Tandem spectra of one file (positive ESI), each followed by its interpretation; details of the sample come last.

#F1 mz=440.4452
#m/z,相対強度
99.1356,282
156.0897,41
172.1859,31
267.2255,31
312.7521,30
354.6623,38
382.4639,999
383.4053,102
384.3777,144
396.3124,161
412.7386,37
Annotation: Ion formula probably C28H58NO2+. A better scan would help confirm this. Some main peaks are unassigned, so the spectrum may be mixed. Observed at 31.0 min.

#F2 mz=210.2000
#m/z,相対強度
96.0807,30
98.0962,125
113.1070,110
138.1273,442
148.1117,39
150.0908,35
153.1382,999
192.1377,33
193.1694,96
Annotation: Not annotated. Observed at 31.4 min.

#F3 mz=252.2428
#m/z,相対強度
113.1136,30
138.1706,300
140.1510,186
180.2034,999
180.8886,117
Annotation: Composition C15H30N3+; not identified further. A better scan would help confirm this. Some main peaks are unassigned, so the spectrum may be mixed. Observed at 31.2 min.

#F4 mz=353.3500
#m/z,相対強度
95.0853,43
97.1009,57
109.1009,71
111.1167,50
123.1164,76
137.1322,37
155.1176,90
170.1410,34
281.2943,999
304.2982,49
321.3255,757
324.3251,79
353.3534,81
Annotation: Ranked ion formulas (unconfirmed): C22H45N2O+ (score 0.85, explains 97%). If right, neutral C22H44N2O, [M+H]+. Assuming C22H45N2O+: assigned ions: 324.3251 C21H42NO+, 321.3255 C21H41N2+, 304.2982 C21H38N+, 281.2943 C18H37N2+, 155.1176 C8H15N2O+, 123.1164 C9H15+, 111.1167 C8H15+, 109.1009 C8H13+, 97.1009 C7H13+, 95.0853 C7H11+. Losses from the precursor: CH4O to 321.3255. Observed at 31.0 min.

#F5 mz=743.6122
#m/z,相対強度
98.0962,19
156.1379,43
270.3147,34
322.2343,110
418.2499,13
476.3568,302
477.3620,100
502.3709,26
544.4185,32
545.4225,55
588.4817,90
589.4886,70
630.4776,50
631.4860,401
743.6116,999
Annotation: Ranked ion formulas (unconfirmed): C42H83N2O8+ (score 0.25, explains 92%). Observed at 31.6 min.

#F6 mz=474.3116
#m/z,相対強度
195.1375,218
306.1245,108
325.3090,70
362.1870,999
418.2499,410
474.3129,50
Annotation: Ranked ion formulas (unconfirmed): C28H45NO3P+ (score 0.10, explains 93%). Losses from the precursor: C4H8 to 418.2499. Observed at 31.4 min.

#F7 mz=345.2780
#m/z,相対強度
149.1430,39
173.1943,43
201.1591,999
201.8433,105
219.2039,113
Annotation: Composition C23H37O2+; not identified further. A better scan would help confirm this. Some main peaks are unassigned, so the spectrum may be mixed. Observed at 31.8 min.

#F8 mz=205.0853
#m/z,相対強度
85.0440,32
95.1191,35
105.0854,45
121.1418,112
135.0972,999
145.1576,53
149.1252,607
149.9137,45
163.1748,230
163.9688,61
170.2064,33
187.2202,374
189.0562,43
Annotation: Ion formula probably C12H13O3+. A better scan would help confirm this. Some main peaks are unassigned, so the spectrum may be mixed. Observed at 31.2 min.

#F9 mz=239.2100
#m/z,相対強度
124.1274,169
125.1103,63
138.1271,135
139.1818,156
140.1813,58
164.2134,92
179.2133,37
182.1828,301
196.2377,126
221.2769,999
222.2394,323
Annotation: Composition C14H27N2O+; not identified further. A better scan would help confirm this. Some main peaks are unassigned, so the spectrum may be mixed. Observed at 31.0 min.

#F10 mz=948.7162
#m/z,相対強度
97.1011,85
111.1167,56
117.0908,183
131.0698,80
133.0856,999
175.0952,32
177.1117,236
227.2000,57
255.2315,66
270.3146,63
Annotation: [M+NH4]+ of C48H98O16; a weak lead is CCCCCCCCCCCCCCCCCCOCCOCCOCCOCCOCCOCCOCCOCCOCCOCCOCCOCCOCCOCCOCCO or something close to it. Class: Organooxygen compounds. Confidence 0.61. Observed at 31.2 min.
Peak formulas, by exact mass: 97.1011: C7H13+; 111.1167: C8H15+; 117.0908: C6H13O2+; 131.0698: C6H11O3+; 133.0856: C6H13O3+; 177.1117: C8H17O4+; 227.2000: C14H27O2+; 255.2315: C16H31O2+; 270.3146: C18H40N+
Ranked candidates for C48H98O16 [M+NH4]+: CCCCCCCCCCCCCCCCCCOCCOCCOCCOCCOCCOCCOCCOCCOCCOCCOCCOCCOCCOCCOCCO (61%); something else (39%)

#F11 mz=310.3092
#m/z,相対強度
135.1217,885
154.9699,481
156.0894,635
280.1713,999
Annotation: Ion formula probably C20H40NO+. Some main peaks are unassigned, so the spectrum may be mixed. Observed at 31.2 min.

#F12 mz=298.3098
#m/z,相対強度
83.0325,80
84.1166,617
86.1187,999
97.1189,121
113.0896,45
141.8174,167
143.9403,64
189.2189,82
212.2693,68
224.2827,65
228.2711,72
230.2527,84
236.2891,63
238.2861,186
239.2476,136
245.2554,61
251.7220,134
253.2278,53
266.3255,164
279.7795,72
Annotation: Composition C19H40NO+; not identified further. Some main peaks are unassigned, so the spectrum may be mixed. Observed at 31.0 min.

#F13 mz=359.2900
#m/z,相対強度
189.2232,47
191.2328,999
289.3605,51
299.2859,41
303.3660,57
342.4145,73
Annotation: Composition C22H40NaO2+; not identified further. This ion alone may not settle the call. Some main peaks are unassigned, so the spectrum may be mixed. Observed at 31.1 min.

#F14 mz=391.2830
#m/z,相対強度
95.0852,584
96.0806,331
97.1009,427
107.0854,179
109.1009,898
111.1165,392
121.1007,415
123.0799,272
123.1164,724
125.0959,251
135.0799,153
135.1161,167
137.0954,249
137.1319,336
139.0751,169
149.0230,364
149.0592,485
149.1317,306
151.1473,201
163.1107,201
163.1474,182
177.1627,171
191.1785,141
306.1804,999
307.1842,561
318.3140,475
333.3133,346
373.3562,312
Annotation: Ion C22H40NaO4+, likely [M+Na]+ of C22H40O4; structure open. Confidence 0.74. Observed at 31.3 min.
Peak formulas, by exact mass: 95.0852: C7H11+; 97.1009: C7H13+; 107.0854: C8H11+; 109.1009: C8H13+; 111.1165: C8H15+; 121.1007: C9H13+; 123.0799: C8H11O+; 123.1164: C9H15+; 125.0959: C8H13O+; 135.0799: C9H11O+; 135.1161: C10H15+; 137.0954: C9H13O+; 137.1319: C10H17+; 139.0751: C8H11O2+; 149.0592: C9H9O2+; 149.1317: C11H17+; 151.1473: C11H19+; 163.1107: C11H15O+; 163.1474: C12H19+; 177.1627: C13H21+; 191.1785: C14H23+

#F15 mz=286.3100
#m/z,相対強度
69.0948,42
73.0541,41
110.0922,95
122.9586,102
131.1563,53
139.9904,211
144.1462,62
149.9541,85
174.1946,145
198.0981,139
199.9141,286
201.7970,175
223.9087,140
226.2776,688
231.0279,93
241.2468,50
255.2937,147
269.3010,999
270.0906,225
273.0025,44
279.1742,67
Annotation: Ion formula probably C18H40NO+. A better scan would help confirm this. Some main peaks are unassigned, so the spectrum may be mixed. Observed at 31.7 min.

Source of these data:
Organism or sample type: Homo sapiens
Mass spectrometer: LTQ Orbitrap Velos
Preparation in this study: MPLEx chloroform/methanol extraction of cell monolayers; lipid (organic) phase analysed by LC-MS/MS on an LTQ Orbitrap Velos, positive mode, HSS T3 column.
Run details: method: lipidomics LC-MS/MS positive mode, HSS T3 column, LTQ Orbitrap Velos; treatment: icMERS-CoV infection; time: 24 h; material: primary human airway epithelial cells
Project: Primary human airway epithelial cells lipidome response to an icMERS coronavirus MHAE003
